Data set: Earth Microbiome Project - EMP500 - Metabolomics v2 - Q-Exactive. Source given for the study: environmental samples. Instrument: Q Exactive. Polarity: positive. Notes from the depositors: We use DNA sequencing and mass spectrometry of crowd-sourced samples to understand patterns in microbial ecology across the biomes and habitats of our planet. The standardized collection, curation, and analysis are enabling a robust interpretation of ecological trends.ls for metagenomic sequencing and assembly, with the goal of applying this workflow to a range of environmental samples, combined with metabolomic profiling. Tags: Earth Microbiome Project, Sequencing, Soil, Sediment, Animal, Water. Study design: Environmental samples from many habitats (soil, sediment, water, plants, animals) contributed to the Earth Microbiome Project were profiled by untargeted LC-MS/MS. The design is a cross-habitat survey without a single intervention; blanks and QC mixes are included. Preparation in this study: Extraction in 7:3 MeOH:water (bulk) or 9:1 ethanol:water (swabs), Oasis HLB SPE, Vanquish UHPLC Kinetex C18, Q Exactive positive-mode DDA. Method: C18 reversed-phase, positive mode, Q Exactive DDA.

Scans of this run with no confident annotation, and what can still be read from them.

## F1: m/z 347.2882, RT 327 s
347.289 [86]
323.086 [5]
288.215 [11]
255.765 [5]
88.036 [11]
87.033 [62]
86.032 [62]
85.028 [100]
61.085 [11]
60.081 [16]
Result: Mass differences fit C3H9N to 288.215. Low-mass fragments fit 85.028 C4H5O2+, 60.081 C3H10N+. Commonly read as 85.028 (the acylcarnitine marker), though other structures fit.

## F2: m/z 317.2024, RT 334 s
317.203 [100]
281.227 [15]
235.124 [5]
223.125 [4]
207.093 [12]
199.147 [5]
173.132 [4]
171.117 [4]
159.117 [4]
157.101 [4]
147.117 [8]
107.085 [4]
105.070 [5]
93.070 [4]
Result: Mass differences fit HCl to 281.227. Low-mass fragments fit 173.132 C13H17+, 171.117 C13H15+, 159.117 C12H15+, 157.101 C12H13+, 147.117 C11H15+, 107.085 C8H11+, 105.070 C8H9+, 93.070 C7H9+. Ranked ion formulas (unconfirmed): C21H30Cl+, score 0.34.

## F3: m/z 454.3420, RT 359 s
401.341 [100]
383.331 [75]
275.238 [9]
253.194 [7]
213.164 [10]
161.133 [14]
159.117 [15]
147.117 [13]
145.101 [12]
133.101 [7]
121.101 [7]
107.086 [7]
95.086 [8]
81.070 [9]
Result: Low-mass fragments fit 161.133 C12H17+, 159.117 C12H15+, 147.117 C11H15+, 145.101 C11H13+, 133.101 C10H13+, 121.101 C9H13+, 107.086 C8H11+, 95.086 C7H11+, 81.070 C6H9+.

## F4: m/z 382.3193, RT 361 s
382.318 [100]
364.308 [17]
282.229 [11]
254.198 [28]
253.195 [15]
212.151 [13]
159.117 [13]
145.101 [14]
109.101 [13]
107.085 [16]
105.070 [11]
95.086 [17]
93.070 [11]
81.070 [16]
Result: Best ion formula, uncertain: C27H41O+. What was isolated is the M+1 isotope of that ion.

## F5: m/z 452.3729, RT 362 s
399.326 [100] = C27H43O2+
381.315 [73] = C27H41O+
255.211 [11]
253.195 [22]
227.179 [12] = C17H23+
213.164 [12] = C16H21+
161.132 [15] = C12H17+
159.117 [20] = C12H15+
147.117 [13] = C11H15+
145.101 [18] = C11H13+
109.101 [24] = C8H13+
107.085 [16] = C8H11+
95.086 [14] = C7H11+
81.070 [10] = C6H9+
Result: Ion C27H50NO4+, likely [M+NH4]+ of C27H46O4; structure open.
Chance of each structure for C27H46O4 [M+NH4]+: 3alpha,7alpha,12alpha-trihydroxy-5beta-cholestan-26-al, CC(C=O)CCCC(C)C1CCC2C3C(O)CC4CC(O)CCC4(C)C3CC(O)C12C 12%; 5-Cholestene-3beta,7alpha,12alpha,25-tetrol, CC(CCCC(C)(C)O)C1CCC2C3C(O)C=C4CC(O)CCC4(C)C3CC(O)C12C 4%; CC(CCC(O)C(C)(C)O)C1CCC2C3C(O)CC4CC(=O)CCC4(C)C3CCC12C 3%; other 81%

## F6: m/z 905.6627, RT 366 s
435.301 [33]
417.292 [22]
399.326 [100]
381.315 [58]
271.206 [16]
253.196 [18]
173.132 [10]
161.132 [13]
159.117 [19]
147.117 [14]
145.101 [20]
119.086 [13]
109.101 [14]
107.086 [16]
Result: Low-mass fragments fit 161.132 C12H17+, 159.117 C12H15+, 147.117 C11H15+, 145.101 C11H13+, 119.086 C9H11+, 109.101 C8H13+, 107.086 C8H11+.

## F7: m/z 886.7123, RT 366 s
567.299 [6]
452.371 [11]
399.326 [100] = C27H43O2+
384.813 [7]
381.313 [31]
363.118 [6]
340.777 [6]
335.900 [6]
306.679 [6]
294.130 [6]
227.180 [6]
174.960 [6]
109.101 [8] = C8H13+
92.892 [5]
Result: [2M+NH4]+ of C27H46O4; a weak lead is C=CCOCCCC(C)C1CCC2C3C(O)CC4CC(O)CCC4(C)C3CC(O)C12C or something close to it. This ion alone may not settle the call.

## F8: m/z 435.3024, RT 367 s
435.302 [70] = precursor
417.292 [100] = C28H42K+
323.213 [26] = C21H32K+
309.198 [36] = C20H30K+
161.132 [26] = C12H17+
159.117 [41] = C12H15+
147.117 [43] = C11H15+
145.101 [44] = C11H13+
133.101 [32] = C10H13+
121.101 [20] = C9H13+
119.086 [30] = C9H11+
109.101 [30] = C8H13+
107.085 [43] = C8H11+
95.085 [24] = C7H11+
Result: Best ion formula, uncertain: C28H44KO+. This ion alone may not settle the call.
